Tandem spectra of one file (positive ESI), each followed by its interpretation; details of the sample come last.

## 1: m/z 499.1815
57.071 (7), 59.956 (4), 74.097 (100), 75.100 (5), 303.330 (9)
No formula scored well. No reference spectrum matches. Retention 668 s.

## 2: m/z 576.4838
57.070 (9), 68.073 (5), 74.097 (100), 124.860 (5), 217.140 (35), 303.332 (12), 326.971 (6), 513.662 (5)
No formula scored well. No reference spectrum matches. Retention 675 s.

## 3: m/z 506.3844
57.071 (10, C4H9+), 74.097 (100, C4H12N+), 218.114 (10)
Best ion formula, uncertain: C30H52NO5+. Retention 665 s.

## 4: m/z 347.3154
57.071 (35, C4H9+), 71.086 (29, C5H11+), 74.097 (8), 85.102 (21, C6H13+), 89.060 (100), 107.070 (6, C4H11O3+), 133.086 (10), 151.096 (13, C6H15O4+), 174.128 (6)
[M+H]+ of C20H42O4; probably 2-[2-(2-tetradecoxyethoxy)ethoxy]ethanol, CCCCCCCCCCCCCCOCCOCCOCCO or a near isomer. Likely class: Organooxygen compounds. Retention 658 s.
Ranked candidates for C20H42O4 [M+H]+: 2-[2-(2-tetradecoxyethoxy)ethoxy]ethanol, CCCCCCCCCCCCCCOCCOCCOCCO: 71%; not listed: 29%

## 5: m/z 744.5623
57.071 (28, C4H9+), 71.086 (14, C5H11+), 73.065 (7, C4H9O+), 74.097 (100), 85.102 (12, C6H13+), 87.045 (6, C4H7O2+), 89.060 (53), 133.086 (17), 177.112 (4)
Best ion formula, uncertain: C41H78NO10+. This spectrum alone may not be enough to confirm it. Retention 677 s.

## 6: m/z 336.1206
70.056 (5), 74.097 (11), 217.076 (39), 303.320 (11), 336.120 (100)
Best ion formula, uncertain: C18H19NNaO4+. Retention 673 s.

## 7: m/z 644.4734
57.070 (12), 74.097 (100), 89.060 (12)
Candidate ion formulas, none certain: C35H66NO9+ 0.74. Under C35H66NO9+: assigned ions: 74.097 C4H12N+, 57.070 C4H9+. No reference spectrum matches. Retention 662 s.

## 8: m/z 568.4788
57.071 (30, C4H9+), 71.086 (28, C5H11+), 73.065 (6, C4H9O+), 74.097 (10), 85.102 (22, C6H13+), 87.044 (4, C4H7O2+), 89.060 (100), 97.102 (5, C7H13+), 133.086 (37), 177.112 (8)
[M+NH4]+ of C30H62O8; a weak lead is CCCCCCCCCCCCCCCCOCCOCCOCCOCCOCCOCCOCCO or something close to it. Likely class: Organooxygen compounds. Retention 681 s.
Ranked candidates for C30H62O8 [M+NH4]+: CCCCCCCCCCCCCCCCOCCOCCOCCOCCOCCOCCOCCO: 66%; not listed: 34%

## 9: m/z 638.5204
55.055 (10, C4H7+), 57.071 (13, C4H9+), 69.071 (22, C5H9+), 71.086 (9, C5H11+), 74.097 (7), 81.070 (10, C6H9+), 83.086 (25, C6H11+), 89.060 (100), 95.086 (10, C7H11+), 97.102 (23, C7H13+), 109.102 (8, C8H13+), 111.117 (12, C8H15+), 133.086 (48), 177.112 (10)
[M+NH4]+ of C34H68O9; a weak lead is CCCCCCCCC=CCCCCCCCCOCCOCCOCCOCCOCCOCCOCCOCCO or something close to it. Likely class: Organooxygen compounds. Retention 682 s.
Ranked candidates for C34H68O9 [M+NH4]+: CCCCCCCCC=CCCCCCCCCOCCOCCOCCOCCOCCOCCOCCOCCO: 53%; CCCCCCCCC=CCCCCCCCCC(O)COCCOCCOCCOCCOCCOCCOCCO: 6%; not listed: 41%

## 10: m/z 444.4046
57.071 (12, C4H9+), 74.097 (100, C4H12N+), 407.155 (5)
Best ion formula, uncertain: C26H54NO4+. Retention 656 s.

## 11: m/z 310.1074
55.055 (4, C4H7+), 57.071 (9, C4H9+), 69.071 (12, C5H9+), 71.086 (5), 74.097 (5), 81.070 (5, C6H9+), 83.086 (11), 95.086 (4), 97.102 (9), 210.054 (6), 238.086 (53, C15H12NO2+ (C3H4O2 lost)), 282.076 (51, C16H12NO4+ (C2H4 lost)), 293.284 (4), 310.107 (100, precursor)
Best ion formula, uncertain: C18H16NO4+. Retention 673 s.
Ranked candidates for C18H15NO4 [M+H]+: ethyl 4-(1,3-dioxo-4H-isoquinolin-2-yl)benzoate, CCOC(=O)c1ccc(N2C(=O)Cc3ccccc3C2=O)cc1: 22%; not listed: 78%

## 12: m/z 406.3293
57.071 (7, C4H9+), 74.097 (74, C4H12N+), 303.320 (5), 360.324 (100, C22H43NNaO+ (CH2O2 lost)), 391.222 (4), 406.329 (49, precursor)
Best ion formula, uncertain: C23H45NNaO3+. This scan alone may not settle the call. Retention 665 s.
Ranked candidates for C23H45NO3 [M+Na]+: Serinolamide A, CCCCCCCCCCCCCC=CCCC(=O)N(C)C(CO)COC: 21%; 11-(dodecanoylamino)undecanoic acid, CCCCCCCCCCCC(=O)NCCCCCCCCCCC(=O)O: 3%; not listed: 76%

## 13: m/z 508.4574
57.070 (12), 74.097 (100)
No formula scored well. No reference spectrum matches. Retention 668 s.

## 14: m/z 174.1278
57.938 (2), 73.029 (2), 111.055 (6), 118.066 (8, C8H8N+ (C4H8 lost)), 132.081 (20, C9H10N+ (C3H6 lost)), 133.064 (2), 144.081 (3, C10H10N+ (C2H6 lost)), 145.089 (5, C10H11N+•), 158.098 (2, C11H12N+ (CH4 lost)), 159.104 (7, C11H13N+•), 174.128 (100, precursor)
[M+H]+ of C12H15N, probably 2,2,4-Trimethyl-1,2-dihydroquinoline, CC1=CC(C)(C)Nc2ccccc21. Likely class: Quinolines and derivatives. Retention 669 s.
Ranked candidates for C12H15N [M+H]+: 2,2,4-Trimethyl-1,2-dihydroquinoline, CC1=CC(C)(C)Nc2ccccc21: 83%; not listed: 17%

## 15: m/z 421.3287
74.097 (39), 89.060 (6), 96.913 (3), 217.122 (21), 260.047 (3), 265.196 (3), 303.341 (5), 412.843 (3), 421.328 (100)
No formula scored well. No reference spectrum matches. Retention 666 s.

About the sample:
MS platform: Q Exactive HF
Preparation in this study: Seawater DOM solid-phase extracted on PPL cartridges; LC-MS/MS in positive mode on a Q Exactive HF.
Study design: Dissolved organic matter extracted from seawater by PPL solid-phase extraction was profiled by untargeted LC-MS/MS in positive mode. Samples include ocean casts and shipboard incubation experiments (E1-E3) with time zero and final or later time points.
Method: LC-MS/MS positive mode, Q Exactive HF
Run type: pooled QC
Study: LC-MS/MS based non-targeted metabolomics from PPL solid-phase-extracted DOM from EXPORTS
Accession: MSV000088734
